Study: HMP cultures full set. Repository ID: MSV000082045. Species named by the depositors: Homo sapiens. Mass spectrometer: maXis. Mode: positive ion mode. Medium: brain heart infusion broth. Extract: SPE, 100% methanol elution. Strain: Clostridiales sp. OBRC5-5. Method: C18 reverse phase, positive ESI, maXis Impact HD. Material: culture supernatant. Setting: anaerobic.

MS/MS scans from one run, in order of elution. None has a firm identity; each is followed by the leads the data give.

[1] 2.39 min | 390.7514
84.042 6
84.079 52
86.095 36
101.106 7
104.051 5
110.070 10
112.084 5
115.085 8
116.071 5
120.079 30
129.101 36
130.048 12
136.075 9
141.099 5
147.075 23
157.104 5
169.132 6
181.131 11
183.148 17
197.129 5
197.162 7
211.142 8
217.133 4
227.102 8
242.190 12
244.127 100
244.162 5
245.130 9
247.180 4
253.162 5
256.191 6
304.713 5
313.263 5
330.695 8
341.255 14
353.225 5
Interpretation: Low-mass fragments fit 147.075 C5H11N2O3+, 116.071 C5H10NO2+, 101.106 C5H13N2+, 86.095 C5H12N+. Often a marker: 86.095 (leucine or isoleucine immonium); isomers are possible.

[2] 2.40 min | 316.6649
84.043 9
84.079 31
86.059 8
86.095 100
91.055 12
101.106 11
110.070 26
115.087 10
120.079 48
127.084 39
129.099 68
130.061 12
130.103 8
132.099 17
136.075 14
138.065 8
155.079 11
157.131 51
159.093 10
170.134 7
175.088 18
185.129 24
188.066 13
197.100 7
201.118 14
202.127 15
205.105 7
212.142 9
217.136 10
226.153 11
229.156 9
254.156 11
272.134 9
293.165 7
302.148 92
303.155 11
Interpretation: Low-mass fragments fit 115.087 C5H11N2O+, 101.106 C5H13N2+, 91.055 C7H7+, 86.059 C4H8NO+.

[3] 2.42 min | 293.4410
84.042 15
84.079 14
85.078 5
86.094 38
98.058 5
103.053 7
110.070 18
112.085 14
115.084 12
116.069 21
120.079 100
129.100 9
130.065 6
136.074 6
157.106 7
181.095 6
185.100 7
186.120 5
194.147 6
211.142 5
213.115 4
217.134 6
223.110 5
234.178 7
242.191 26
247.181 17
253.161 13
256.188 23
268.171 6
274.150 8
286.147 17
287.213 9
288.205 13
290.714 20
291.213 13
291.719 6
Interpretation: Unassigned.
